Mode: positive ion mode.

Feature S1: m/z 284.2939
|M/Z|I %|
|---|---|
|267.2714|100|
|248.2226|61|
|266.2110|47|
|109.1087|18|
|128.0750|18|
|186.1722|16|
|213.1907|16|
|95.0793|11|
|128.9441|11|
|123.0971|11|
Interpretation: The ion is C18H38NO+. Some main peaks are unassigned, so the spectrum may be mixed. It comes off at 45.3 min.

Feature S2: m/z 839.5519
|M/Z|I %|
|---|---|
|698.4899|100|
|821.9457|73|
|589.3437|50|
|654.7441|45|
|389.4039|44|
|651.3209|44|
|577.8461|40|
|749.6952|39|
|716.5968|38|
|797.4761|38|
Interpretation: Best ion formula, uncertain: C45H80N2O10P+. It comes off at 45.4 min.

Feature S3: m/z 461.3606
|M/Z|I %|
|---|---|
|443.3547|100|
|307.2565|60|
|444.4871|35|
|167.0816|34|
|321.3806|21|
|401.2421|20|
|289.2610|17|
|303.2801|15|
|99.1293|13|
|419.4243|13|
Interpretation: Best ion formula, uncertain: C29H49O4+. A better scan would help confirm this. It comes off at 45.7 min.

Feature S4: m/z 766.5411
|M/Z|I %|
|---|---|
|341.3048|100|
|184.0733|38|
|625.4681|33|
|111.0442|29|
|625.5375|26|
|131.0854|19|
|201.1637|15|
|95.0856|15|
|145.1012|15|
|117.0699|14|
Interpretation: Fragments with one fitting formula: 145.1012 C11H13+, 131.0854 C10H11+, 117.0699 C9H9+, 111.0442 C6H7O2+, 95.0856 C7H11+. It comes off at 46.1 min.

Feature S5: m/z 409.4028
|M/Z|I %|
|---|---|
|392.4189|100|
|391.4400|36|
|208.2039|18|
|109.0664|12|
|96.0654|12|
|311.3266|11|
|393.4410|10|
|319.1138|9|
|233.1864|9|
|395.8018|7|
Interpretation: The ion is C27H53O2+. A better scan would help confirm this. Some main peaks are unassigned, so the spectrum may be mixed. It comes off at 46.2 min.

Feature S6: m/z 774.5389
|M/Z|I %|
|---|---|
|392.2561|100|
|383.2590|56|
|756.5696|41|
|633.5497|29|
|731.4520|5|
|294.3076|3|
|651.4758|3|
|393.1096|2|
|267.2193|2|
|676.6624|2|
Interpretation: A weak lead: PE 40:6, C45H78NO8P, [M+H-H2O]+. It comes off at 46.4 min.
Peak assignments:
  383.2590 = C25H35O3+
  392.2561 = C19H39NO5P+

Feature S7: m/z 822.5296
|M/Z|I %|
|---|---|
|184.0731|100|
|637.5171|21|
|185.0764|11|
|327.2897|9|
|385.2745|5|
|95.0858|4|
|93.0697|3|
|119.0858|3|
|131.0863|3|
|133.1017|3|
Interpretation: Likely formula C45H76NO10P ([M+H]+, ion C45H77NO10P+). Class: Glycerophospholipids. It comes off at 47.1 min.
Peak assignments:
  184.0731 = C5H15NO4P+
  327.2897 = C20H39O3+
  385.2745 = C25H37O3+

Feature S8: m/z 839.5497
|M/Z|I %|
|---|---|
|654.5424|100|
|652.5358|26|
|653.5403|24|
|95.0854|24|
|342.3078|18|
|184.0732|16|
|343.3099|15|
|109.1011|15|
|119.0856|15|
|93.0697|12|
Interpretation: Fragments with one fitting formula: 119.0856 C9H11+, 109.1011 C8H13+, 95.0854 C7H11+, 93.0697 C7H9+. It comes off at 48.5 min.

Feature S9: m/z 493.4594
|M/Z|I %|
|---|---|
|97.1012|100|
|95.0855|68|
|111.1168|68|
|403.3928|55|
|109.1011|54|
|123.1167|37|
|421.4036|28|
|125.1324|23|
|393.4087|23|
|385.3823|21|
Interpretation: Tentative formulas, best first: C32H61O3+ 0.88. If C32H61O3+: fragment formulas: 421.4036 C28H53O2+, 403.3928 C28H51O+, 393.4087 C27H53O+, 125.1324 C9H17+, 123.1167 C9H15+, 111.1168 C8H15+, 109.1011 C8H13+, 97.1012 C7H13+, 95.0855 C7H11+. It comes off at 49.7 min.

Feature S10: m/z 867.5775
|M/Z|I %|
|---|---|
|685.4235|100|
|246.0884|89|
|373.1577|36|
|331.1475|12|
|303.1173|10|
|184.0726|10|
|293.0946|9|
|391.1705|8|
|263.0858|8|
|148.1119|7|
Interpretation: Fragments with one fitting formula: 148.1119 C10H14N+. It comes off at 50.6 min.

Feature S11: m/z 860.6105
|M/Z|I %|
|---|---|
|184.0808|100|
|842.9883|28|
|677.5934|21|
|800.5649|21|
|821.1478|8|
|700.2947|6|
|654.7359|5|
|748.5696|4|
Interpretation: Best ion formula, uncertain: C48H88NNaO8P+. It comes off at 54.5 min.

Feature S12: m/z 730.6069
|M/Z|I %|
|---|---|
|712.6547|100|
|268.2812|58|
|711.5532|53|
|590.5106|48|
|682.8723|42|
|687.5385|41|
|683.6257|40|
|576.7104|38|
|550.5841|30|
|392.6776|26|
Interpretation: Best ion formula, uncertain: C42H82NO8+. What was isolated is the M+2 isotope of that ion. It comes off at 55.4 min.

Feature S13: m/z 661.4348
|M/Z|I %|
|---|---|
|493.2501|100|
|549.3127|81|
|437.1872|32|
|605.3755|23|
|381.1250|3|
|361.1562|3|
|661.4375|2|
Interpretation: Neutral losses: C4H8 to 605.3755. Tentative formulas, best first: C42H62O4P+ 0.55; C44H57N2O3+ 0.19. If right, neutral C42H61O4P, [M+H]+. If C42H62O4P+: assigned ions: 605.3755 C38H54O4P+, 549.3127 C34H46O4P+, 493.2501 C30H38O4P+, 437.1872 C26H30O4P+. It comes off at 55.7 min.

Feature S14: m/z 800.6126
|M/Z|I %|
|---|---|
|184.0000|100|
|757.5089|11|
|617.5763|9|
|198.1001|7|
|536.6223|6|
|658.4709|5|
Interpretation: Best ion formula, uncertain: C45H87NO8P+. Class: Glycerophospholipids. It comes off at 56.2 min.
Peak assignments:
  184.0000 = C3H7NO6P+

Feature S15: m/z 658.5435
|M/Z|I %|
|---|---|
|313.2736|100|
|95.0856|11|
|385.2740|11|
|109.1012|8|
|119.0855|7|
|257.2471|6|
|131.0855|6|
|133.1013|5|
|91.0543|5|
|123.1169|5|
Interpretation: Fragments with one fitting formula: 133.1013 C10H13+, 131.0855 C10H11+, 119.0855 C9H11+, 109.1012 C8H13+, 95.0856 C7H11+. It comes off at 57.7 min.

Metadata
Organism or sample type: Mus musculus
Mass spectrometer: LTQ Orbitrap Velos
This injection: treatment: West Nile virus E218A mutant; extract: MPLEx chloroform/methanol, lipid phase; time: 6 days; material: brain cortex; strain: C57BL/6J; method: LC-MS/MS lipidomics, positive mode, C18 150 mm
Study: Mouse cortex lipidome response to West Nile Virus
Keywords: omics, lipidomics, WNV
Repository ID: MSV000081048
